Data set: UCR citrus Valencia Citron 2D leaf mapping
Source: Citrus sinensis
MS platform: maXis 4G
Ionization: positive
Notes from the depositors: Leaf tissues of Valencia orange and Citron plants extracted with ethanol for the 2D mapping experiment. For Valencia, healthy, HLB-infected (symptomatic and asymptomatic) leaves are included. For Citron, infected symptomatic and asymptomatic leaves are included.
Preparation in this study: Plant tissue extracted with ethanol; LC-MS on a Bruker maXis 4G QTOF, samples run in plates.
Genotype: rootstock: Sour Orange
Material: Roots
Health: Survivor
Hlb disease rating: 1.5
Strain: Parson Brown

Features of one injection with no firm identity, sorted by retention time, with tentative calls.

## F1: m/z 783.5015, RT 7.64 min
405.2485 42
404.2502 267
403.2466 999 C24H35O5+
343.2273 165 C22H31O3+
161.1336 40
Which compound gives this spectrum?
Best ion formula, uncertain: C44H72NaO10+. Class: Prenol lipids.

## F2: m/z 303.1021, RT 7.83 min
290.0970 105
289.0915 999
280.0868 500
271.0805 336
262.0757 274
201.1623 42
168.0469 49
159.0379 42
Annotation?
Likely metal adduct ion.

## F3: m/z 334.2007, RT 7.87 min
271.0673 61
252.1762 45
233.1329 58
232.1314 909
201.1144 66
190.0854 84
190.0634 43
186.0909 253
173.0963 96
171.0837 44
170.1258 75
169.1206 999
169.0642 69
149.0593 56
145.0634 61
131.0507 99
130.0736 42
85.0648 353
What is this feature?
Ion C19H28NO4+, likely [M+H]+ of C19H27NO4; structure open.

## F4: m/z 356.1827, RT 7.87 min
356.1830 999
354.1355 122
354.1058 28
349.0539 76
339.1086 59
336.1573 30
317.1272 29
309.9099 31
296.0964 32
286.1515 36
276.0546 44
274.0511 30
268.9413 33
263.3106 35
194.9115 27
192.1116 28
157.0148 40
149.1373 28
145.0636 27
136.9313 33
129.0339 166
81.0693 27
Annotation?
Composition C19H27NNaO4+; not identified further. Another ion of the same compound would help confirm this.

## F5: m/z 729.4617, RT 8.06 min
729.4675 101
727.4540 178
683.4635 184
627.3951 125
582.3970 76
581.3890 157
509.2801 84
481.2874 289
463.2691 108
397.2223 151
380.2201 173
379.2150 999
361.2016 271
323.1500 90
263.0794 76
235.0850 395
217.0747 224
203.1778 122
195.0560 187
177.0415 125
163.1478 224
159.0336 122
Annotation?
Small ions: 163.1478 C12H19+. No formula scored well. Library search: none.

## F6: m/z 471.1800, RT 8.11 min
471.1763 224 C29H27O6+ (precursor)
244.1043 120
243.0991 822
230.0883 116
229.0850 999 C14H13O3+
214.0627 42
203.0753 55
201.0525 61
189.0537 160 C11H9O3+
187.0393 145 C11H7O3+
175.0386 140 C10H7O3+
173.0601 48 C11H9O2+
What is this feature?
Best ion formula, uncertain: C29H27O6+. Another ion of the same compound would help confirm this.

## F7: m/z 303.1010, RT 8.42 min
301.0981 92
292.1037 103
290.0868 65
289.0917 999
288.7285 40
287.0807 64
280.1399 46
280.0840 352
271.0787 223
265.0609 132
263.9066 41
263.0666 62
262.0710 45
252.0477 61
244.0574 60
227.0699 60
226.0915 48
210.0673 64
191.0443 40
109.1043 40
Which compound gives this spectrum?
Best ion formula, uncertain: C20H15O3+. Much of the strong signal is not assigned to this ion.

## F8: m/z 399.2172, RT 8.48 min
399.2205 308
386.0826 56
382.2116 192
381.2060 999 C24H29O4+ loss of H2O
381.1104 48
377.8470 51
354.2277 54
353.2171 71
339.1547 156
325.1420 89 C20H21O4+ loss of C4H10O
313.1477 129
307.8736 64
307.3797 59
306.9426 57
291.9215 46
269.1235 57
246.8478 64
241.0824 48
237.0947 52
166.0483 60
153.1454 49
150.0530 46
Annotation?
Best ion formula, uncertain: C24H31O5+. This scan alone may not settle the call.

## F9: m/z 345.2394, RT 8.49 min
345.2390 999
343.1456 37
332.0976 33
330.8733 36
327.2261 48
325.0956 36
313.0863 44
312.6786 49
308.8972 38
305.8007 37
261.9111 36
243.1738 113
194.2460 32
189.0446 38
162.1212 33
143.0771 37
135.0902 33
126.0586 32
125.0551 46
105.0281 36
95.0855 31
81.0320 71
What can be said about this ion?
Small ions: 95.0855 C7H11+. No formula scored well. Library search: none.

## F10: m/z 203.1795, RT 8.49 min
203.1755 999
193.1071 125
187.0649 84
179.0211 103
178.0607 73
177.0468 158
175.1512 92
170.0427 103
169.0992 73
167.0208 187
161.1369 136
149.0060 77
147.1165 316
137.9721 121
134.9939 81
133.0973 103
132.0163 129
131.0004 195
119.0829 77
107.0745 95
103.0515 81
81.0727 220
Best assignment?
Precursor loses C4H8 to 147.1165. Small ions: 147.1165 C11H15+. No formula scored well. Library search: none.

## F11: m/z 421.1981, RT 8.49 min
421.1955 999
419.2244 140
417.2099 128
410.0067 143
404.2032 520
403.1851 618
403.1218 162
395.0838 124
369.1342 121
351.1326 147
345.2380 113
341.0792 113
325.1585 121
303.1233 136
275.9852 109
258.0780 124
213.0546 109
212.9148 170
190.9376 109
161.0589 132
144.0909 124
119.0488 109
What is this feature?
Best ion formula, uncertain: C24H30NaO5+.

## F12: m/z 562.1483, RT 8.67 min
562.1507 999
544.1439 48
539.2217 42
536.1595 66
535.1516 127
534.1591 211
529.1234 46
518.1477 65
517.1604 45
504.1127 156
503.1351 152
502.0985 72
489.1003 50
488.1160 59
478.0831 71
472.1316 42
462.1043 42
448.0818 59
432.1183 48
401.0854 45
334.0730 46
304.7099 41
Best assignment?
Best ion formula, uncertain: C33H24NO8+. This scan alone may not settle the call.

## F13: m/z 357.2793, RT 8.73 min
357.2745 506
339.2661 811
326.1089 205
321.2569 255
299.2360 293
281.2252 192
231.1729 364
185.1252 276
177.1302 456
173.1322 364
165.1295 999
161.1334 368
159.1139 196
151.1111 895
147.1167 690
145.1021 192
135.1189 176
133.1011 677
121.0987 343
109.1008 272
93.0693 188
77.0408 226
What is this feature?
Precursor loses 2 H2O to 321.2569. Small ions: 173.1322 C13H17+, 151.1111 C10H15O+, 147.1167 C11H15+, 133.1011 C10H13+, 109.1008 C8H13+, 93.0693 C7H9+. No formula scored well. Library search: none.

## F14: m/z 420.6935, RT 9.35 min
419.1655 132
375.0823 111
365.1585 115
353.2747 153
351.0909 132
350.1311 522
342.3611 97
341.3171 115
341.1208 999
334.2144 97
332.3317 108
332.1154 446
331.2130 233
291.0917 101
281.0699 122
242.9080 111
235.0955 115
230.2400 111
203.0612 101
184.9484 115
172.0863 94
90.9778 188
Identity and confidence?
Small ions: 172.0863 C10H10N3+. No formula scored well. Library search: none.

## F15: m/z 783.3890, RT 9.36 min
404.1901 248
403.1870 999 C24H28NaO4+
336.1282 111
335.1250 414 C19H20NaO4+
334.1193 206 C21H18O4+•
Best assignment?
Best ion formula, uncertain: C48H56NaO8+. Class: Coumarins and derivatives.

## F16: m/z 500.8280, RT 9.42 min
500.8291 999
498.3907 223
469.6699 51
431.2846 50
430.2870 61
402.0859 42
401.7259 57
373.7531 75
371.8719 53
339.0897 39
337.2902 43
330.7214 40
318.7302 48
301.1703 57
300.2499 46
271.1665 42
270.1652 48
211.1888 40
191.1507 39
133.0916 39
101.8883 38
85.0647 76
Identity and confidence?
Small ions: 85.0647 C5H9O+. No formula scored well. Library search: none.

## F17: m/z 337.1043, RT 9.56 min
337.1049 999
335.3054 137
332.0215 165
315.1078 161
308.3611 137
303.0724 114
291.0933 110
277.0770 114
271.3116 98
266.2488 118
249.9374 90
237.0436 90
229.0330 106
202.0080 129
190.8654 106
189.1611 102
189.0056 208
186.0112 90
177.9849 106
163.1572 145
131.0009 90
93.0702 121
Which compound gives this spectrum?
Small ions: 93.0702 C7H9+. No formula scored well. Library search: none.

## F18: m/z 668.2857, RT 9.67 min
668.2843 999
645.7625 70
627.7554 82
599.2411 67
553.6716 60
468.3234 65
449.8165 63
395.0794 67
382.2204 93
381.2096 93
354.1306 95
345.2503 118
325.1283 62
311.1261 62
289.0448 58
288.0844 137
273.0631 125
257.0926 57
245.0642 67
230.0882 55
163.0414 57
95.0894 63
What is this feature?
Best ion formula, uncertain: C39H42NO9+. This scan alone may not settle the call.

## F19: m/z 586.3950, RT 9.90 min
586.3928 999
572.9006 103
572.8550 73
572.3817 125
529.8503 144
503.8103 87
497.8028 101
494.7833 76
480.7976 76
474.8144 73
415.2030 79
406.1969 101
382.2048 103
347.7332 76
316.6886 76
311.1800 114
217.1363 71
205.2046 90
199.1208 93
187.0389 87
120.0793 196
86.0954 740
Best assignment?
Best ion formula, uncertain: C32H52N5O5+.

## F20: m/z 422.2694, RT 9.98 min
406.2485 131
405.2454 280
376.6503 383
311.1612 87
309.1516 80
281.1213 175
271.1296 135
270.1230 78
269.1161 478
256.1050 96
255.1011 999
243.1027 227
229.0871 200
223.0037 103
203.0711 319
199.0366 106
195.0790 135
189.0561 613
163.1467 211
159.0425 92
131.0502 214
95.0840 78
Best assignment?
Ranked ion formulas (unconfirmed): C19H40N3O5S+ (63% of fragment height). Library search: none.

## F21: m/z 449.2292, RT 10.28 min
449.2283 671 C26H34NaO5+ (precursor)
419.4964 54
418.6817 54
405.2621 42
405.1898 75
404.1928 252 C24H29NaO4+•
404.1224 54
403.1856 999 C24H28NaO4+ loss of C2H6O
403.1094 68
384.7292 45
374.3047 44
325.9622 41
322.9243 50
269.1571 41
199.0419 45
145.1024 58
129.0383 58
85.0991 45
Best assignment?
Ion C26H34NaO5+, likely [M+Na]+ of C26H34O5; structure open. This scan alone may not settle the call.

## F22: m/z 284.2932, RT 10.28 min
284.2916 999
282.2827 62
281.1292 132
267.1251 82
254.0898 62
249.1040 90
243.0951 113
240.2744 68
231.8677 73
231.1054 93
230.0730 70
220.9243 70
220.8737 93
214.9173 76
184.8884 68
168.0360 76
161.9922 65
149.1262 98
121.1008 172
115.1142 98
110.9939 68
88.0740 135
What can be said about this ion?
No formula scored well. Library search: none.
